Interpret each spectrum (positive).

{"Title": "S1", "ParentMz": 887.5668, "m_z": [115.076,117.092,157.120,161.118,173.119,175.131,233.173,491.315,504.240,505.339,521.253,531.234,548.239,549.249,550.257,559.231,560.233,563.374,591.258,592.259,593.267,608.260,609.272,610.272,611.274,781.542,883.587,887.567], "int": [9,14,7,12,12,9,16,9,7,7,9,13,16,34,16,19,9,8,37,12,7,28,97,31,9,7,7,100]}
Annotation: Tentative composition C55H75N4O6+. Class: Tetrapyrroles and derivatives. Observed at 9.1 min.
Chance of each structure for C55H74N4O6 [M+H]+: Bacteriochlorophyll B, CC=C1c2cc3[nH]c4c(c3C)C(=O)C(C(=O)OC)c4c3nc(cc4[nH]c(cc(n2)C1C)c(C(C)=O)c4C)C(C)C3CCC(=O)OCC=C(C)CCCC(C)CCCC(C)CCCC(C)C 19%; C=Cc1c2[nH]c(c1C)C=C1NC(=C3c4[nH]c(c(C)c4C(=O)C3C(=O)OC)C=c3[nH]c(c(C=O)c3CC)=C2)C(CCC(=O)OCC=C(C)CCCC(C)CCCC(C)CCCC(C)C)C1C 5%; other 76%
Peak assignments: 887.567 C55H75N4O6+ (precursor); 609.272 C35H37N4O6+; 608.260 C35H36N4O6+•; 593.267 C36H37N2O6+; 591.258 C35H35N4O5+; 559.231 C34H31N4O4+; 550.257 C35H36NO5+; 549.249 C33H33N4O4+; 548.239 C35H34NO5+; 531.234 C30H33N3O6+•; 521.253 C32H33N4O3+; 115.076 C6H11O2+

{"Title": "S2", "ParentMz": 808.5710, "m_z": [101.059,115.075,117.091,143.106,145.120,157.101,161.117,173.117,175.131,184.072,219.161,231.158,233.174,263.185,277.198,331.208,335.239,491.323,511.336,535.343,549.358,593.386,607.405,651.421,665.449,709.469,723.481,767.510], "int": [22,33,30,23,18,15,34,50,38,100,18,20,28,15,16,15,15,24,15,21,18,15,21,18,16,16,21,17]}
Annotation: Tentative composition C42H83NO11P+. Observed at 9.5 min.
Chance of each structure for C42H82NO11P [M+H]+: CCCCCCCCCCCCCCCC(=O)OCC(COP(=O)([O-])OCC[N+](C)(C)C)OC(=O)CCCCCCCC1OOC(CCCCCCCC)O1 38%; other 62%
Peak assignments: 335.239 C24H31O+; 263.185 C13H27O5+; 233.174 C12H25O4+; 231.158 C12H23O4+; 219.161 C14H21NO+•; 184.072 C5H15NO4P+; 157.101 C12H13+; 143.106 C8H15O2+; 117.091 C6H13O2+; 115.075 C6H11O2+; 101.059 C5H9O2+

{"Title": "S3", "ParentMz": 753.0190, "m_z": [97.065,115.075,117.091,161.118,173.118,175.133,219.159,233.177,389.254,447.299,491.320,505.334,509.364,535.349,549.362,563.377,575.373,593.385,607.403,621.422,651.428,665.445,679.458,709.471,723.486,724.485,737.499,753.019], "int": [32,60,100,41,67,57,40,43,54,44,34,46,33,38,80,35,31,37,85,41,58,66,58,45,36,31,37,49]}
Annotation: Low-mass fragments fit 97.065 C6H9O+. Observed at 9.5 min.

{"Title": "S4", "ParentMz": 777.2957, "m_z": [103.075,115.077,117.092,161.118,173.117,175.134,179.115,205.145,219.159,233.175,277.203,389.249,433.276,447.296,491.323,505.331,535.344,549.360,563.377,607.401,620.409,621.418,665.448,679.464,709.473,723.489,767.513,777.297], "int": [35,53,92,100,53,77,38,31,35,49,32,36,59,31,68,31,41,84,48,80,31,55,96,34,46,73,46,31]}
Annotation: Low-mass fragments fit 117.092 C6H13O2+. Observed at 9.8 min.

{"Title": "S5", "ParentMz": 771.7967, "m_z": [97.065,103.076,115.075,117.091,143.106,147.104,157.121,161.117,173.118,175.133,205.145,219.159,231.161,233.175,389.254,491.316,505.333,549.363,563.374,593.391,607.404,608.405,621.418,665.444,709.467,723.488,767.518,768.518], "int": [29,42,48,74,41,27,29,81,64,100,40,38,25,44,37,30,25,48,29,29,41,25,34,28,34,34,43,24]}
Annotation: Low-mass fragments fit 97.065 C6H9O+. Observed at 9.9 min.

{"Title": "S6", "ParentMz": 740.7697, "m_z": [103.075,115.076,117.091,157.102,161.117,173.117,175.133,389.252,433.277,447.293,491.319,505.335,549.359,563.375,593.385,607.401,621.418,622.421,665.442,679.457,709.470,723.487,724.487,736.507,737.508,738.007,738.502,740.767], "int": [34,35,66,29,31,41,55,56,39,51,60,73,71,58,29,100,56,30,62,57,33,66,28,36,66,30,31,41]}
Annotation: Low-mass fragments fit 157.102 C12H13+, 117.091 C6H13O2+, 115.076 C6H11O2+. Observed at 10.5 min.

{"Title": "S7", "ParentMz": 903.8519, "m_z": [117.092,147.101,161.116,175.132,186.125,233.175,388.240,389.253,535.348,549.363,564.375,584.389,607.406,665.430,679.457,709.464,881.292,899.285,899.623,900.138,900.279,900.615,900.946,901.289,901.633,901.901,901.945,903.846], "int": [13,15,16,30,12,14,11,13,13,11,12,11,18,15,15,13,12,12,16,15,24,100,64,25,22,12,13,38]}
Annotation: Low-mass fragments fit 117.092 C6H13O2+. Observed at 11.5 min.

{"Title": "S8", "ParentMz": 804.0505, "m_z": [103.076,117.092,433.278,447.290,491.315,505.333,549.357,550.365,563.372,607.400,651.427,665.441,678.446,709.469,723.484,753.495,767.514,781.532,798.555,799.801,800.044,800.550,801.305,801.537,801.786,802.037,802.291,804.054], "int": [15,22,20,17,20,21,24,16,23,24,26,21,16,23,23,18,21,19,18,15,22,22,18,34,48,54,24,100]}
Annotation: Low-mass fragments fit 117.092 C6H13O2+. Observed at 11.7 min.

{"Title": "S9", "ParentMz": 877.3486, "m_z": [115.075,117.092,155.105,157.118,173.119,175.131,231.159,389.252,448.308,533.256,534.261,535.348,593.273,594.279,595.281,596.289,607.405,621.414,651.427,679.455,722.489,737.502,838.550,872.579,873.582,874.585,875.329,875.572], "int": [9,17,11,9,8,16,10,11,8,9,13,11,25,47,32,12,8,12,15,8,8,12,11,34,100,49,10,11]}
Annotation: Low-mass fragments fit 117.092 C6H13O2+. Observed at 12.0 min.

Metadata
Organism: Cyanobacteria
Instrument: maXis
Project: Cyanobacteria Plate 32 33 34
Accession: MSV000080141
